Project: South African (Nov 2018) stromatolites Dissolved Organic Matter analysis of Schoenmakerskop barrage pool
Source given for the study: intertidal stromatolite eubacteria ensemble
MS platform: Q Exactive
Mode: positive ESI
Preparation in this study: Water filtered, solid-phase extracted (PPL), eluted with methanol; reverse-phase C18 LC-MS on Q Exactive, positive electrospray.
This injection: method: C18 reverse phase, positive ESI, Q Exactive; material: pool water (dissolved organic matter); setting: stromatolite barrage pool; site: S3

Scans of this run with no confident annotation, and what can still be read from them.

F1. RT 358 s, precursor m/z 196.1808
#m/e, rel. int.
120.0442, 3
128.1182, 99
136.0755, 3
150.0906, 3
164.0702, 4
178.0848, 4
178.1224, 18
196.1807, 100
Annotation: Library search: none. Ranked ion formulas (unconfirmed): C11H22N3+ 0.32. Precursor loses C5H8 to 128.1182. Fragments with one fitting formula: 128.1182 C6H14N3+.

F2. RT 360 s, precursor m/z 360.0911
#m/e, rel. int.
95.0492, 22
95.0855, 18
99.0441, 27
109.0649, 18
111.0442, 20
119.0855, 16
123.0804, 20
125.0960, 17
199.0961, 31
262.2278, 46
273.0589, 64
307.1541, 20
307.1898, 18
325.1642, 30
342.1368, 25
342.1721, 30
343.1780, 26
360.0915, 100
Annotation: Likely formula C18H15ClFN3O2 ([M+H]+, ion C18H16ClFN3O2+). This scan alone may not settle the call. Estimated probability 0.89.

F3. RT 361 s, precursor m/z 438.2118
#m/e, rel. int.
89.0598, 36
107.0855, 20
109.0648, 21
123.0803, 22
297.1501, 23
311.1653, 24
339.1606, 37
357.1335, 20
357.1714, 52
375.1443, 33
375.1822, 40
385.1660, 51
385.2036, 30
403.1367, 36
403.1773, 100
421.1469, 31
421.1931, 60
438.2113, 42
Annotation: Ion formula C22H32NO8+; adduct and structure open. This scan alone may not settle the call.

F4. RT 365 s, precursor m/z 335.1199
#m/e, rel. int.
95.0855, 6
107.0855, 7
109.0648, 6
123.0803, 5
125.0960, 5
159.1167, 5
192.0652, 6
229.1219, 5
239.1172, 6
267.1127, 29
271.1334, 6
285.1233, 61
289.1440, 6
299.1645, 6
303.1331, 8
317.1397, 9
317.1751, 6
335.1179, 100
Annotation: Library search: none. No formula scored well. Fragments with one fitting formula: 125.0960 C8H13O+, 123.0803 C8H11O+, 109.0648 C7H9O+, 107.0855 C8H11+, 95.0855 C7H11+.

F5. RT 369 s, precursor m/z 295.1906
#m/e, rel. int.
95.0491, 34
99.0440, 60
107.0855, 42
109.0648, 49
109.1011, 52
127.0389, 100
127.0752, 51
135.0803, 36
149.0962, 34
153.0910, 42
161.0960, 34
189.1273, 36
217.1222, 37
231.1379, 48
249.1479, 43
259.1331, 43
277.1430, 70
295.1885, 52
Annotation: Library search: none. No formula scored well. Precursor loses C2H6O to 249.1479. Fragments with one fitting formula: 127.0752 C7H11O2+, 127.0389 C6H7O3+, 109.1011 C8H13+, 109.0648 C7H9O+, 99.0440 C5H7O2+.

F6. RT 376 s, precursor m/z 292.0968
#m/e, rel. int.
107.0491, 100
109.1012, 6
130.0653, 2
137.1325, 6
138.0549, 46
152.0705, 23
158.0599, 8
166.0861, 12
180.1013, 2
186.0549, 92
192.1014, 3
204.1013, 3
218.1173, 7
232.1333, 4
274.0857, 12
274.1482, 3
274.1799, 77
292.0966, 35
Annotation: Fragment formulas: 274.0857 C18H12NO2+, 186.0549 C11H8NO2+, 138.0549 C7H8NO2+, 107.0491 C7H7O+. Likely formula C18H13NO3 ([M+H]+, ion C18H14NO3+). Estimated probability 0.74.

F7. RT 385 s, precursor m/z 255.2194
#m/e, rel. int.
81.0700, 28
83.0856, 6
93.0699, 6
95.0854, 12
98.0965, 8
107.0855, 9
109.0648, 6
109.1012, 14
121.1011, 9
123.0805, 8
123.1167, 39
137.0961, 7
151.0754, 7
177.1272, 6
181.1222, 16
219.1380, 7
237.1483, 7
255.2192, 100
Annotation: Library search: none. No formula scored well. Fragments with one fitting formula: 98.0965 C6H12N+.

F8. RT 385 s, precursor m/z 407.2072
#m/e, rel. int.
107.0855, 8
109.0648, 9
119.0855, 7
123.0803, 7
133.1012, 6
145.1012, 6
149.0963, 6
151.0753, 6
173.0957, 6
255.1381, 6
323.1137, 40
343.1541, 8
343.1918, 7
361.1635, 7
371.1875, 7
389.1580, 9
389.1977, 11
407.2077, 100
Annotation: Likely formula C22H30O7 ([M+H]+, ion C22H31O7+). This scan alone may not settle the call. Estimated probability 0.87.

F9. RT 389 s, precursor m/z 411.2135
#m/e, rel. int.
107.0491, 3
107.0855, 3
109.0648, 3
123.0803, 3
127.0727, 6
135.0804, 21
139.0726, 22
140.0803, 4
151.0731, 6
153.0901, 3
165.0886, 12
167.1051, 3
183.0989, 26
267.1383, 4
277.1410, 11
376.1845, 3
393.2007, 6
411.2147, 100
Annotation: Likely formula C21H26N6O3 ([M+H]+, ion C21H27N6O3+). This scan alone may not settle the call. Estimated probability 0.77.
Structure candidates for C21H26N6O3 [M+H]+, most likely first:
  CC(C)(c1ccc(O)cc1)c1ccc(OCC(O)CNc2nc(N)nc(N)n2)cc1 (in silico) 0.15
  something else 0.85

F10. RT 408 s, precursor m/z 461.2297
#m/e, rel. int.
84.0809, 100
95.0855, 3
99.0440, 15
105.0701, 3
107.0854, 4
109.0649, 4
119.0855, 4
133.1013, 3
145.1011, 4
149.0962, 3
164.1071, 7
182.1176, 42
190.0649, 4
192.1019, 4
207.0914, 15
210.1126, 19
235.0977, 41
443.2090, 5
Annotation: Fragments: 235.0977 C14H11N4+, 210.1126 C11H16NO3+, 207.0914 C14H11N2+, 182.1176 C10H16NO2+, 99.0440 C5H7O2+, 84.0809 C5H10N+. Tentatively O=CCCCC(=O)NC1(C(=O)NCc2ccc(-c3ccccc3-c3nn[nH]n3)cc2)CCCC1 or a related isomer (C25H28N6O3, [M+H]+). Estimated probability 0.51.

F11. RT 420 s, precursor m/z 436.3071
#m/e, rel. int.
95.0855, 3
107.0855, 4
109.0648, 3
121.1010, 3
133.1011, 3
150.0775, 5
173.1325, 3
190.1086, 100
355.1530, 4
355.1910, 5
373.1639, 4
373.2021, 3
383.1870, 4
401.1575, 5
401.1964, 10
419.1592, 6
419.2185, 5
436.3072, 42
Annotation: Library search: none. No formula scored well.

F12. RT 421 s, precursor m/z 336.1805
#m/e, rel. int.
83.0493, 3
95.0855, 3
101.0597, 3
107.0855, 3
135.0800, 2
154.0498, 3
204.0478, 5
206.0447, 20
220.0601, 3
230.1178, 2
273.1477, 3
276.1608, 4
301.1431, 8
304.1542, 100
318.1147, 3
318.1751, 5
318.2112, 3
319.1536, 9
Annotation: Fragment formulas: 304.1542 C17H22NO4+, 206.0447 C10H8NO4+. Likely formula C18H25NO5 ([M+H]+, ion C18H26NO5+). Estimated probability 0.84.

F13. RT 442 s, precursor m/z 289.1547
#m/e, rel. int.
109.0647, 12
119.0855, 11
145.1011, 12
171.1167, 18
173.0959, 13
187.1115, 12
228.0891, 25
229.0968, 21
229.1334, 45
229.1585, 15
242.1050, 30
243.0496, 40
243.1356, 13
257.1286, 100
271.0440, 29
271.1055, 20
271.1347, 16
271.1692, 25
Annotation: Peaks explained: 257.1286 C15H17N2O2+, 229.1334 C14H17N2O+, 229.0968 C13H13N2O2+, 173.0959 C12H13O+, 171.1167 C13H15+, 109.0647 C7H9O+. Likely formula C16H20N2O3 ([M+H]+, ion C16H21N2O3+). Estimated probability 0.90.

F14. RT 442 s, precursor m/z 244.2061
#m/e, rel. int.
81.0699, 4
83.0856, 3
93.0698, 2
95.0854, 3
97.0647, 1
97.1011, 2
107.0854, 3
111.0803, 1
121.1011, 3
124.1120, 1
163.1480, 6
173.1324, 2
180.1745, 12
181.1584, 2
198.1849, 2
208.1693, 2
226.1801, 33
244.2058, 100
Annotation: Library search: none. No formula scored well. Fragments with one fitting formula: 163.1480 C12H19+, 107.0854 C8H11+, 95.0854 C7H11+, 83.0856 C6H11+, 81.0699 C6H9+.

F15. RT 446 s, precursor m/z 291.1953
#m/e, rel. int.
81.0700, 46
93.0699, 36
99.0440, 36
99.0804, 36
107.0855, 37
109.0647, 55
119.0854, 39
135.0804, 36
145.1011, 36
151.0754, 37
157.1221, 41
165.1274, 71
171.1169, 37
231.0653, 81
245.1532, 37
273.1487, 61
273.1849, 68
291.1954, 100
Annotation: Fragments: 273.1849 C18H25O2+, 165.1274 C11H17O+. Likely formula C18H26O3 ([M+H]+, ion C18H27O3+). Estimated probability 0.72.

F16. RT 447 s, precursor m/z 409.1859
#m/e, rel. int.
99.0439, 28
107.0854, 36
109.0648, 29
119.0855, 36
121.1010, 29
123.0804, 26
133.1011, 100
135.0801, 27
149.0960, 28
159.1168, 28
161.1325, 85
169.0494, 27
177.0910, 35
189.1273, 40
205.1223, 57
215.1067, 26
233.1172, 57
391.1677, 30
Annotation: Peaks explained: 205.1223 C13H17O2+, 161.1325 C12H17+. Likely formula C21H28O8 ([M+H]+, ion C21H29O8+). Estimated probability 0.80.

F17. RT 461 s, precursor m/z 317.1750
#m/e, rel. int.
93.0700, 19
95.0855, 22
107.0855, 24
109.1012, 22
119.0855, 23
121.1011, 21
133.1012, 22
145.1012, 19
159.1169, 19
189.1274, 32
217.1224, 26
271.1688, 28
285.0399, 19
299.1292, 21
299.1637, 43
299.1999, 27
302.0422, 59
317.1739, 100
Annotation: Assigned ions: 299.1637 C19H23O3+, 271.1688 C18H23O2+, 189.1274 C13H17O+. Ion formula C19H25O4+; adduct and structure open. Estimated probability 0.99.

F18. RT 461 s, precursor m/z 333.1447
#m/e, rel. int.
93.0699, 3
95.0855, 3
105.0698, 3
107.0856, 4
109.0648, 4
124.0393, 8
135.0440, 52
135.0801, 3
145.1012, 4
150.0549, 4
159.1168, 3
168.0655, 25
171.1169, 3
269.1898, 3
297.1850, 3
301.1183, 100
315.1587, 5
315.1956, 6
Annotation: Ion formula probably C17H21N2O5+. The call may need more than this one scan. Estimated probability 0.68.

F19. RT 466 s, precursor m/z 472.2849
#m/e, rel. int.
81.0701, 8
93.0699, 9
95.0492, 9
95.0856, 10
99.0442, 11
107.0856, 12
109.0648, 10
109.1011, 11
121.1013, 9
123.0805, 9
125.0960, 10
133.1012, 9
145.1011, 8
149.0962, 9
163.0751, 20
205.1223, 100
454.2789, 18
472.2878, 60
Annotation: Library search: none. Ranked ion formulas (unconfirmed): C31H38NO3+ 0.81. The first would be C31H37NO3 as [M+H]+. Under C31H38NO3+: assigned ions: 205.1223 C13H17O2+, 163.0751 C10H11O2+.

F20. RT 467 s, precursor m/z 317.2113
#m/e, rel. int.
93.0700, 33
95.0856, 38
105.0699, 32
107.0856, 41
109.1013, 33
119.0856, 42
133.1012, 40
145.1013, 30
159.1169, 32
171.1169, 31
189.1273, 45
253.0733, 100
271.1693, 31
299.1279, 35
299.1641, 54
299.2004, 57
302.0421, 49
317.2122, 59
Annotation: Fragments: 299.2004 C20H27O2+, 189.1273 C13H17O+, 119.0856 C9H11+, 107.0856 C8H11+. Ion formula C20H29O3+; adduct and structure open. Estimated probability 1.00.

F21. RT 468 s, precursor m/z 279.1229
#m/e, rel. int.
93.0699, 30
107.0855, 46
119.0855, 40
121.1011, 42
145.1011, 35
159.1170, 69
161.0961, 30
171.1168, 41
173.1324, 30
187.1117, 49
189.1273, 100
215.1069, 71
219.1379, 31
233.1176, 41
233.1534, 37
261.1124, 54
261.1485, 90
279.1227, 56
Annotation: Peaks explained: 215.1069 C14H15O2+, 189.1273 C13H17O+, 159.1170 C12H15+. Likely formula C15H18O5 ([M+H]+, ion C15H19O5+). Estimated probability 0.87.

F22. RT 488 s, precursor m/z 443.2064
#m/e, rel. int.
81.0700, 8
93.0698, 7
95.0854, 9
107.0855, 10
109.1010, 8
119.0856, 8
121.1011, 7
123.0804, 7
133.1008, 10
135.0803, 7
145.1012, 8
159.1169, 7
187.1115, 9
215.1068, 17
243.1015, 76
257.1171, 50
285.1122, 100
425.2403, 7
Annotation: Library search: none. Ranked ion formulas (unconfirmed): C25H31O7+ 0.83. Under C25H31O7+: fragment formulas: 285.1122 C17H17O4+, 257.1171 C16H17O3+, 243.1015 C15H15O3+, 215.1068 C14H15O2+.

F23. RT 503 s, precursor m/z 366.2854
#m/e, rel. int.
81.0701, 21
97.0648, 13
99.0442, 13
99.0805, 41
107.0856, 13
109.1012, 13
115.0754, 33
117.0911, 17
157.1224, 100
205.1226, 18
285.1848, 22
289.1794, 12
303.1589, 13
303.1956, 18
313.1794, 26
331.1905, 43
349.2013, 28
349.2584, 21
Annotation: Main product ions: 349.2584 C18H37O6+, 157.1224 C9H17O2+, 117.0911 C6H13O2+, 115.0754 C6H11O2+, 99.0805 C6H11O+, 81.0701 C6H9+. Likely formula C18H36O6 ([M+NH4]+, ion C18H40NO6+). Estimated probability 0.80.

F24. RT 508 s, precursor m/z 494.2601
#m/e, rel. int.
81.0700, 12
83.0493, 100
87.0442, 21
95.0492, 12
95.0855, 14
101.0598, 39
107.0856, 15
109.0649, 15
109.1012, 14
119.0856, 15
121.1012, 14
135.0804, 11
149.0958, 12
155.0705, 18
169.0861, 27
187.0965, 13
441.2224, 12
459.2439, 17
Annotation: Ion formula probably C22H40NO11+. The call may need more than this one scan. Estimated probability 0.80.

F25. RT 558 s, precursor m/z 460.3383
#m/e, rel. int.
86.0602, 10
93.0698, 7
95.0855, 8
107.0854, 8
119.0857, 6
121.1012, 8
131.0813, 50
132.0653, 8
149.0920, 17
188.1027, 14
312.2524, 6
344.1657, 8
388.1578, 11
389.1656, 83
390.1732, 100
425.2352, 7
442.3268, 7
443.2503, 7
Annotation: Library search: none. No formula scored well. Fragments with one fitting formula: 149.0920 C5H13N2O3+, 131.0813 C5H11N2O2+, 107.0854 C8H11+, 95.0855 C7H11+, 86.0602 C4H8NO+.
